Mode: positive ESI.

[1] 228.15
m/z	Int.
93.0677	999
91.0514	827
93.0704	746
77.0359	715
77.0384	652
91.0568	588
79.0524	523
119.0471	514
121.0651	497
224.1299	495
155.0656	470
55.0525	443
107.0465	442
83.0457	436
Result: Fragments with one fitting formula: 77.0384 C6H5+. Observed at 208 s.

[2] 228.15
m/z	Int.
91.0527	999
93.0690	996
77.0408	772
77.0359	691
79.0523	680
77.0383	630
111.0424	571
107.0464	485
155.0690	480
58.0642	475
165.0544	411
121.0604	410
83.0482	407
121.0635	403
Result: Fragments with one fitting formula: 77.0383 C6H5+. Observed at 204 s.

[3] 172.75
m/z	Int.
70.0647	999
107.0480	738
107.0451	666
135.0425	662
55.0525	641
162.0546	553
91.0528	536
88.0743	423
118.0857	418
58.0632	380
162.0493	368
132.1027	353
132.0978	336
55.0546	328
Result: Unassigned. Observed at 206 s.

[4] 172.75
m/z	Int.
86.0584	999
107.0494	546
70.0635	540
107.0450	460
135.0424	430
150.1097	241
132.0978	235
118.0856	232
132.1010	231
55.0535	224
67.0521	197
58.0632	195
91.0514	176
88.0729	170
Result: No confident match or formula. Observed at 209 s.

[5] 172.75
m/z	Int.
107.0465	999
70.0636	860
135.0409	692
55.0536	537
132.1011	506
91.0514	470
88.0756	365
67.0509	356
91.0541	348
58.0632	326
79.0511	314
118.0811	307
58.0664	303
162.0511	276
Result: Unknown. Observed at 202 s.

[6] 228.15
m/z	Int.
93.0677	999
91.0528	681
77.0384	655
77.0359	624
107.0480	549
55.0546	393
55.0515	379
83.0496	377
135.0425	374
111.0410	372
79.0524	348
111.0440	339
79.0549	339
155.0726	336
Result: Fragments with one fitting formula: 77.0384 C6H5+, 55.0546 C4H7+. Observed at 205 s.

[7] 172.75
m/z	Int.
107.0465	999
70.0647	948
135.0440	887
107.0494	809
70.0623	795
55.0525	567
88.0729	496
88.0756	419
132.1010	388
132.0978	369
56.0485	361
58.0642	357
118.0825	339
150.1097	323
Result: Unassigned. Observed at 206 s.

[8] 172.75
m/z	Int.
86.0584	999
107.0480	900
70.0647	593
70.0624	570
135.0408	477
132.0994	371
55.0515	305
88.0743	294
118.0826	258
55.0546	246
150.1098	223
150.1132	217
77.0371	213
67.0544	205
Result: Not annotated. Observed at 208 s.

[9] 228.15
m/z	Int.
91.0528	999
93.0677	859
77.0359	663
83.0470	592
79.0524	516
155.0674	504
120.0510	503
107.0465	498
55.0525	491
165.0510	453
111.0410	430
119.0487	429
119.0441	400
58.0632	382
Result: Not annotated. Observed at 206 s.

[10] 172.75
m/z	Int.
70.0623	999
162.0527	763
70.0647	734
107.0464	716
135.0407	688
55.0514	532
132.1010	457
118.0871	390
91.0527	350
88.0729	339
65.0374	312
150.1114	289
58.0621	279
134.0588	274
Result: Unknown. Observed at 204 s.

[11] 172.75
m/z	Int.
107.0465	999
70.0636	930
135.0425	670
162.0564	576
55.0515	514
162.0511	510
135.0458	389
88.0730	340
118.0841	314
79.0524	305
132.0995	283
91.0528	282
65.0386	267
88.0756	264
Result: Unassigned. Observed at 205 s.

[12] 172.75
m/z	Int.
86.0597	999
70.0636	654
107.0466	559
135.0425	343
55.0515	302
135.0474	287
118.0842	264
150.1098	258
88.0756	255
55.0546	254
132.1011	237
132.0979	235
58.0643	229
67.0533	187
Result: Unknown. Observed at 211 s.

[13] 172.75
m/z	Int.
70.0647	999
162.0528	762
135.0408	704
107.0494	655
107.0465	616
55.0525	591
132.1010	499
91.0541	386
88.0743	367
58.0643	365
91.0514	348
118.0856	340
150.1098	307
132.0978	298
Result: No annotation. Observed at 203 s.

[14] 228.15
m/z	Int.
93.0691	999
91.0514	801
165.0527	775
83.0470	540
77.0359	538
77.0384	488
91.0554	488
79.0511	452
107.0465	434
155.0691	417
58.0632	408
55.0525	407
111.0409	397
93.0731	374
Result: Fragments with one fitting formula: 77.0384 C6H5+. Observed at 210 s.

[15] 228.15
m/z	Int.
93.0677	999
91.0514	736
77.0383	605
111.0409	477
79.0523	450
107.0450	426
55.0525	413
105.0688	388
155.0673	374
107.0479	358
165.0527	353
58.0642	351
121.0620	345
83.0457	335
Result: Fragments with one fitting formula: 77.0383 C6H5+. Observed at 207 s.

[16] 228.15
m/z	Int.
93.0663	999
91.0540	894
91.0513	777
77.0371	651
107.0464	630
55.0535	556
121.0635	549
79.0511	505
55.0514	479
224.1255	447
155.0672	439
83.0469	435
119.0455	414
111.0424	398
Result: Fragments with one fitting formula: 91.0540 C7H7+. Possible markers: 91.0540 (benzyl or tropylium). Observed at 204 s.

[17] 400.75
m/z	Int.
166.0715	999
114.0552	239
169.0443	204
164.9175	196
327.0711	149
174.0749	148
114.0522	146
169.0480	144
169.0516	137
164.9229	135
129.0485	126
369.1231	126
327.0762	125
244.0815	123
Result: Fragments with one fitting formula: 114.0552 C5H8NO2+. Observed at 203 s.

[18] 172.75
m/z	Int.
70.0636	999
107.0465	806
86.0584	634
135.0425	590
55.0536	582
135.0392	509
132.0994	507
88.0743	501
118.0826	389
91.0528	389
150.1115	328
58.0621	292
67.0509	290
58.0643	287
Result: Unassigned. Observed at 212 s.

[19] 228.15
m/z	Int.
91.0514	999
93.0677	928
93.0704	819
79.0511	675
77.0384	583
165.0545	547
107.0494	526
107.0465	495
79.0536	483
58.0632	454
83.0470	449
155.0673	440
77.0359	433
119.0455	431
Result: Fragments with one fitting formula: 93.0704 C7H9+, 77.0384 C6H5+. Observed at 209 s.

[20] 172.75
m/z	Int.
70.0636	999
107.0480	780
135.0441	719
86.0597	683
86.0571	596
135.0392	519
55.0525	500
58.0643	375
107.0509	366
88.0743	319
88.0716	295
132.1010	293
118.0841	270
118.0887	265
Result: No annotation. Observed at 208 s.

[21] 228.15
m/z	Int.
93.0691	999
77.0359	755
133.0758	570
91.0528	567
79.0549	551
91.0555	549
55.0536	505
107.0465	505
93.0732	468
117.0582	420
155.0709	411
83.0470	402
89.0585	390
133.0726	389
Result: Fragments with one fitting formula: 133.0758 C8H9N2+. Observed at 202 s.

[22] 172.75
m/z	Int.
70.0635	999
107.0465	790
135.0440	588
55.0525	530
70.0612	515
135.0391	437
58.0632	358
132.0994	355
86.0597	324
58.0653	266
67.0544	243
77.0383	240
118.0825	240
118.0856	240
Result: Not annotated. Observed at 207 s.

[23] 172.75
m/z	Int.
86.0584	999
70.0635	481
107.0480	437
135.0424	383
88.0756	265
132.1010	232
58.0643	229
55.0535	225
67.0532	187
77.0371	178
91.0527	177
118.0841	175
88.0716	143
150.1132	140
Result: No confident match or formula. Observed at 210 s.

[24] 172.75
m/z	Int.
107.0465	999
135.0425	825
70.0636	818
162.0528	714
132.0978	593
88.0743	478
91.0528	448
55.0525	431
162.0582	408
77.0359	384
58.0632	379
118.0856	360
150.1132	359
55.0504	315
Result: No annotation. Observed at 202 s.

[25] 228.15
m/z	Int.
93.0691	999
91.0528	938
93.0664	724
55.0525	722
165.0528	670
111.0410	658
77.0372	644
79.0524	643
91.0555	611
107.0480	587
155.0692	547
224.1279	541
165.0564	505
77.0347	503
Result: Not annotated. Observed at 211 s.

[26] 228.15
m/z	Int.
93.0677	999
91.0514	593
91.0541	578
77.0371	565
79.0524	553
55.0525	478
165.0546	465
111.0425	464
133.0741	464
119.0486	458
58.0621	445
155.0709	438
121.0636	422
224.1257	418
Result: Fragments with one fitting formula: 91.0541 C7H7+. Possible markers: 91.0541 (benzyl or tropylium). Observed at 203 s.

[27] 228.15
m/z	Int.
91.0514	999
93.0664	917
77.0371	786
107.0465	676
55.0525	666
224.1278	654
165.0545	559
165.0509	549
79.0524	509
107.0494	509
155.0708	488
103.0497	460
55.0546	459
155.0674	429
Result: Fragments with one fitting formula: 55.0546 C4H7+. Observed at 208 s.

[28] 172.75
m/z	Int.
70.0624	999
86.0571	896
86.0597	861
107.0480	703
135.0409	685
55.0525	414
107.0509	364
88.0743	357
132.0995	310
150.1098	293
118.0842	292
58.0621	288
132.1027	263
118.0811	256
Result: No annotation. Observed at 211 s.

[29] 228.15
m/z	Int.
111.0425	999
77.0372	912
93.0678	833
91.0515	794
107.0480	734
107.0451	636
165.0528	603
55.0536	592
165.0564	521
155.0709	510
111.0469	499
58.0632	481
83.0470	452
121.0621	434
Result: No confident match or formula. Observed at 211 s.

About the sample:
Organism listed for the study: Water
Sample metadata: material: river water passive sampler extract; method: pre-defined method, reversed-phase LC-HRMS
